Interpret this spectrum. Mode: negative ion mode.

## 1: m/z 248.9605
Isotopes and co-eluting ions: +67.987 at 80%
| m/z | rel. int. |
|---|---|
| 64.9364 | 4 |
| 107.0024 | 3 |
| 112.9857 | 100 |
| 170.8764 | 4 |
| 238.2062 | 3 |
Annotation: Likely inorganic or metal-containing ion. (p = 0.65). tR 419 s. CE 30.

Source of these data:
Species: Lacticaseibacillus casei
Mass spectrometer: Thermo Orbitrap Exploris 120
Study design: Evolved and wild-type Lacticaseibacillus casei were exposed to hydrogen peroxide oxidative stress for 2 hours. Untargeted metabolomics compared the metabolic pathways of the two strains in positive and negative ion modes.
Method: negative ion mode, reversed phase
Dose: 1.5 mM
Medium: MRS
Time: 2 hours
Treatment: hydrogen peroxide oxidative stress
Material: bacterial cells
Genotype: wild type
Title: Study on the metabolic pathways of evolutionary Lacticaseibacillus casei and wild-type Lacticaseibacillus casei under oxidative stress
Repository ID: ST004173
